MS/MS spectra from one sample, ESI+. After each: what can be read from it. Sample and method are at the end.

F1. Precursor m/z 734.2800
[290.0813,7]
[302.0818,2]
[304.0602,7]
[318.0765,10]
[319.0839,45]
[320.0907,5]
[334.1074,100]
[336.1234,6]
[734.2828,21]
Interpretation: Formula candidates: C39H44NO13+, score 0.50. Under C39H44NO13+: assigned ions: 336.1234 C20H18NO4+, 334.1074 C20H16NO4+, 320.0907 C19H14NO4+, 318.0765 C19H12NO4+, 304.0602 C18H10NO4+, 290.0813 C18H12NO3+. CE 27.5.

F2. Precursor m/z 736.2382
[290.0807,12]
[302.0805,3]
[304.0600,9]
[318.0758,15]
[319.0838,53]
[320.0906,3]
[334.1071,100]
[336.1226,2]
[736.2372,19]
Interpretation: Formula candidates: C41H38NO12+, score 0.21. CE 27.5.

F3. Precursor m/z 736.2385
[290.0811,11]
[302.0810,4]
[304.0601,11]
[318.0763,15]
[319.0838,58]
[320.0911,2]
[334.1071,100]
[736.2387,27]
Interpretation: Formula candidates: C41H38NO12+, score 0.23. CE 27.5.

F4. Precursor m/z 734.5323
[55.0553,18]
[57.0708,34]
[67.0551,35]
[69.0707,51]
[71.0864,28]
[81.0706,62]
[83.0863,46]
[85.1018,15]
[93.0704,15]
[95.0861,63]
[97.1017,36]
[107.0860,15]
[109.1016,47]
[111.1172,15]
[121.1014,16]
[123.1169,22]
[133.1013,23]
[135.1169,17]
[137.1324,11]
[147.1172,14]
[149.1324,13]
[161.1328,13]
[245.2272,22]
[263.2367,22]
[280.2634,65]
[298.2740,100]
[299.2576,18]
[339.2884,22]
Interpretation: Best ion formula, uncertain: C39H77NO9P+. CE 27.5.
Assigned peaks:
55.0553 = C4H7+
57.0708 = C4H9+
67.0551 = C5H7+
69.0707 = C5H9+
71.0864 = C5H11+
81.0706 = C6H9+
83.0863 = C6H11+
85.1018 = C6H13+
93.0704 = C7H9+
95.0861 = C7H11+
97.1017 = C7H13+
107.0860 = C8H11+
109.1016 = C8H13+
111.1172 = C8H15+
121.1014 = C9H13+
123.1169 = C9H15+
133.1013 = C10H13+
135.1169 = C10H15+
137.1324 = C10H17+
147.1172 = C11H15+
149.1324 = C11H17+
161.1328 = C12H17+
245.2272 = C18H29+
263.2367 = C18H31O+
280.2634 = C18H34NO+
298.2740 = C18H36NO2+
299.2576 = C18H35O3+
339.2884 = C21H39O3+

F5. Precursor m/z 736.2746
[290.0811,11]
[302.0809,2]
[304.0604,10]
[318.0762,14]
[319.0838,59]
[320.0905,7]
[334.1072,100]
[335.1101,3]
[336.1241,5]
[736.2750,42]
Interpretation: Formula candidates: C42H42NO11+, score 0.39; C40H43NNaO11+, score 0.12. CE 27.5.

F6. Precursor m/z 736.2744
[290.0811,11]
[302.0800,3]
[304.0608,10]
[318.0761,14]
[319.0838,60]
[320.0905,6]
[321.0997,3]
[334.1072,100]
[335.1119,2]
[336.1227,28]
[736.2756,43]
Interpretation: Formula candidates: C42H42NO11+, score 0.45. CE 27.5.

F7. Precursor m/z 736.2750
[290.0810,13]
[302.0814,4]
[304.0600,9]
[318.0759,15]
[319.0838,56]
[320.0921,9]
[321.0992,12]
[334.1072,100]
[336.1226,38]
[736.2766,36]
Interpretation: Formula candidates: C42H42NO11+, score 0.55. Top candidate: [M+H]+ of C42H41NO11. Under C42H42NO11+: assigned ions: 336.1226 C20H18NO4+, 334.1072 C20H16NO4+, 320.0921 C19H14NO4+, 318.0759 C19H12NO4+, 304.0600 C18H10NO4+, 290.0810 C18H12NO3+. CE 27.5.

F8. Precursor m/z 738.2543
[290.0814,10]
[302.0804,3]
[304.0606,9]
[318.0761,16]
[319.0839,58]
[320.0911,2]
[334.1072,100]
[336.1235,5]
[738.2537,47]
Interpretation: Formula candidates: C41H40NO12+, score 0.57. Top candidate: [M+H]+ of C41H39NO12. Under C41H40NO12+: assigned ions: 336.1235 C20H18NO4+, 334.1072 C20H16NO4+, 318.0761 C19H12NO4+, 304.0606 C18H10NO4+, 290.0814 C18H12NO3+. CE 27.5.

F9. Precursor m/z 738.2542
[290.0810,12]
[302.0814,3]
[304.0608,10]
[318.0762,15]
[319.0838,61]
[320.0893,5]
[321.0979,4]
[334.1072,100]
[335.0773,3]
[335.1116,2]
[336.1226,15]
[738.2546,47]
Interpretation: Formula candidates: C41H40NO12+, score 0.53. Top candidate: [M+H]+ of C41H39NO12. Under C41H40NO12+: main product ions: 336.1226 C20H18NO4+, 334.1072 C20H16NO4+, 318.0762 C19H12NO4+, 304.0608 C18H10NO4+, 290.0810 C18H12NO3+. CE 27.5.

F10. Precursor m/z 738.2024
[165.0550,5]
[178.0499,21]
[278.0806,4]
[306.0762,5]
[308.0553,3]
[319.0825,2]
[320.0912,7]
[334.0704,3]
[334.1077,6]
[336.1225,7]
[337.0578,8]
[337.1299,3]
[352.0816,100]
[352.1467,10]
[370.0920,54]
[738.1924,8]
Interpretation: Best ion formula, uncertain: C36H36NO16+. CE 27.5.
Assigned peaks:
165.0550 = C9H9O3+
178.0499 = C9H8NO3+
306.0762 = C18H12NO4+
320.0912 = C19H14NO4+
334.1077 = C20H16NO4+
336.1225 = C20H18NO4+
352.0816 = C19H14NO6+
370.0920 = C19H16NO7+

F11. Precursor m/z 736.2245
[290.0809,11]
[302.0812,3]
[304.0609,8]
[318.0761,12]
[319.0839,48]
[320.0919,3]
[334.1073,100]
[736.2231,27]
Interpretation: Formula candidates: C37H38NO15+, score 0.41. CE 27.5.

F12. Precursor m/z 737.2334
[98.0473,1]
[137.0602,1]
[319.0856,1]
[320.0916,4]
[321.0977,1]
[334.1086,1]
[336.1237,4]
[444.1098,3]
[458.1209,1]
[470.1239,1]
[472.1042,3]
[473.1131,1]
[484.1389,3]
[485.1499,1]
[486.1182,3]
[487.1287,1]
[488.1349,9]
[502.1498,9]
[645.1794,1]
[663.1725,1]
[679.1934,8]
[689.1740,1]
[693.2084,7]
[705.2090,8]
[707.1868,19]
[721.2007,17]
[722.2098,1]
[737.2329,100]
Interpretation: Neutral losses: CH4O to 705.2090. Formula candidates: C40H37N2O12+, score 0.20. CE 27.5.

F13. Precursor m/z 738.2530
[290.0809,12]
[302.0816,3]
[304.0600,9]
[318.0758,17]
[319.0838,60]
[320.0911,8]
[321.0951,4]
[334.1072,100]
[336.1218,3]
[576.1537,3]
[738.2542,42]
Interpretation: Formula candidates: C39H41NNaO12+, score 0.30. CE 27.5.

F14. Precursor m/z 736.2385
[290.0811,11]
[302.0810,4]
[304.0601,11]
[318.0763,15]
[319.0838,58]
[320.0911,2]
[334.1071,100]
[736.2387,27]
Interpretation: Formula candidates: C41H38NO12+, score 0.23. CE 27.5.

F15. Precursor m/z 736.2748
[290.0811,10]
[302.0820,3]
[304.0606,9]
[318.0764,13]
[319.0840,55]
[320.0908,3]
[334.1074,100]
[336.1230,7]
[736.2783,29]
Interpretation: Formula candidates: C42H42NO11+, score 0.53. Top candidate: [M+H]+ of C42H41NO11. Under C42H42NO11+: fragment formulas: 336.1230 C20H18NO4+, 334.1074 C20H16NO4+, 318.0764 C19H12NO4+, 304.0606 C18H10NO4+, 290.0811 C18H12NO3+. CE 27.5.

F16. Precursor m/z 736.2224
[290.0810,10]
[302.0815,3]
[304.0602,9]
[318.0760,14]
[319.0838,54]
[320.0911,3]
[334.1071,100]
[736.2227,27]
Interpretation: Formula candidates: C37H38NO15+, score 0.36. CE 27.5.

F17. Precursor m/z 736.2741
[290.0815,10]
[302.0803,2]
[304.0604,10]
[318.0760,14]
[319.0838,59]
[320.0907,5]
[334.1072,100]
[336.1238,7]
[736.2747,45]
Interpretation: Formula candidates: C42H42NO11+, score 0.33. CE 27.5.

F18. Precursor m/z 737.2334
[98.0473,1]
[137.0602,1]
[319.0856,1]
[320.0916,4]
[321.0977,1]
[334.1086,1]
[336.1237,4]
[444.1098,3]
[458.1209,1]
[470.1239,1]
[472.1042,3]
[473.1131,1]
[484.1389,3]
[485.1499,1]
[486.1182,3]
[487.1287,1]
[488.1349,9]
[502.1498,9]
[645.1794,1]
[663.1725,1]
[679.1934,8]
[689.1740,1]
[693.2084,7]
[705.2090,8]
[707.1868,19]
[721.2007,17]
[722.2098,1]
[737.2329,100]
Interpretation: Neutral losses: CH4O to 705.2090. Formula candidates: C40H37N2O12+, score 0.20. CE 27.5.

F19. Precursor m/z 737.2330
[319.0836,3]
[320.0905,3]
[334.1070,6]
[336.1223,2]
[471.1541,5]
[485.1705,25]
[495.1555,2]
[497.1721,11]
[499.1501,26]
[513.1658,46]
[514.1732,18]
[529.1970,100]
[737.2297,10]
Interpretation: Formula candidates: C40H37N2O12+, score 0.14. CE 27.5.

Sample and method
Species named by the depositors: Coptis chinensis
MS platform: Q Exactive
Study: Reference metabolome of Coptis chinensis, several tissues, redundant spectra removed
